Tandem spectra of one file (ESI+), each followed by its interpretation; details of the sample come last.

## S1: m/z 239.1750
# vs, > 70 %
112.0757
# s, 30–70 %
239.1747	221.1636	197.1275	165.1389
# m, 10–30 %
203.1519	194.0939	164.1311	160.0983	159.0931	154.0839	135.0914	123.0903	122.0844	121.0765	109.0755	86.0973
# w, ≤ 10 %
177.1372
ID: Ion C13H23N2O2+, likely [M+H]+ of C13H22N2O2; structure open. Estimated probability 0.75. tR 3.9 min.
Fragment ions: 86.0973 C5H12N+; 109.0755 C6H9N2+; 112.0757 C6H10NO+; 121.0765 C7H9N2+; 122.0844 C7H10N2+•; 135.0914 C8H11N2+; 164.1311 C10H16N2+•; 165.1389 C10H17N2+ (C3H6O2 lost); 197.1275 C10H17N2O2+ (C3H6 lost); 239.1747 C13H23N2O2+ (precursor)

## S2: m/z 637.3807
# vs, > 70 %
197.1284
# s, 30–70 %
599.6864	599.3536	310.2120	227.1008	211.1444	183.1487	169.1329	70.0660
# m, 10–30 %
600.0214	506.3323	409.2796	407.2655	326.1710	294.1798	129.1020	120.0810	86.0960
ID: Small ions: 120.0810 C8H10N+, 86.0960 C5H12N+. No confident formula. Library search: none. tR 3.8 min.

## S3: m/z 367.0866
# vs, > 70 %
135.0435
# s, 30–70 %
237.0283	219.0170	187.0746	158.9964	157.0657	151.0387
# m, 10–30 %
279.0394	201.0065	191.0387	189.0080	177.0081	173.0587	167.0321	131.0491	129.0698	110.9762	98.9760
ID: Probably not a sample metabolite as such: calcium adduct ion, CaC7H23N2O12+. Estimated probability 0.55. tR 4.2 min.

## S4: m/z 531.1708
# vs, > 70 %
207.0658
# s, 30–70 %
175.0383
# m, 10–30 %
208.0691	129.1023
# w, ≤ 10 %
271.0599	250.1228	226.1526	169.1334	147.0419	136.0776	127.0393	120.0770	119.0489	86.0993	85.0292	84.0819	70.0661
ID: Losses from the precursor: C12H20O10 to 207.0658. Small ions: 129.1023 C6H13N2O+. No confident formula. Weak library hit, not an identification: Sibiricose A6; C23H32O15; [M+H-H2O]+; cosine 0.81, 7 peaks. tR 4.0 min.

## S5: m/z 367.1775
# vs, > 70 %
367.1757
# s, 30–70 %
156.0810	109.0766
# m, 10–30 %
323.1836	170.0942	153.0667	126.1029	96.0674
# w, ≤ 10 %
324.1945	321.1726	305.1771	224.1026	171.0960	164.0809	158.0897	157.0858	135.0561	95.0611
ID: Small ions: 156.0810 C11H10N+, 109.0766 C6H9N2+, 95.0611 C5H7N2+. No confident formula. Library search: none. tR 3.8 min.

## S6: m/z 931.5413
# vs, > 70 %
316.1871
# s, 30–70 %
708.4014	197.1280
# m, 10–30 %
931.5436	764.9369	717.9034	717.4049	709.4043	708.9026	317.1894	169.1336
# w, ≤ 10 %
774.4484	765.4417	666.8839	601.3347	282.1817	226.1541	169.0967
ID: Small ions: 169.1336 C9H17N2O+. No confident formula. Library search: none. tR 3.9 min.

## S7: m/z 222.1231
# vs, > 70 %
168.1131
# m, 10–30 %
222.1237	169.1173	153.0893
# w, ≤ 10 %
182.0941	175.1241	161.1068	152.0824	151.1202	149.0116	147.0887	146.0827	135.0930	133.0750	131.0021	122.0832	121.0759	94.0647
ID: Small ions: 168.1131 C8H14N3O+, 161.1068 C10H13N2+, 121.0759 C7H9N2+, 94.0647 C6H8N+. Tentative formulas, best first: C11H16N3O2+ 0.10. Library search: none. tR 3.8 min.

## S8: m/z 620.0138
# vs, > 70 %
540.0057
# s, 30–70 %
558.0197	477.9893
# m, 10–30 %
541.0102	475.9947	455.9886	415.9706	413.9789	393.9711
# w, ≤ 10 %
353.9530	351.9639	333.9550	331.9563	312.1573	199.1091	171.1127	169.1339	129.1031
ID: Small ions: 171.1127 C8H15N2O2+, 169.1339 C9H17N2O+. No confident formula. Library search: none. tR 3.9 min.

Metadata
Source given for the study: food metagenome
Mass spectrometer: maXis
Preparation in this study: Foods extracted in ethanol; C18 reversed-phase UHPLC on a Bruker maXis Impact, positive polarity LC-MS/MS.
This injection: dose: 10x dilution; method: C18 RP-UHPLC, positive mode, maXis Impact; material: food; extract: ethanol
Project: FOOD Project - Plate 1
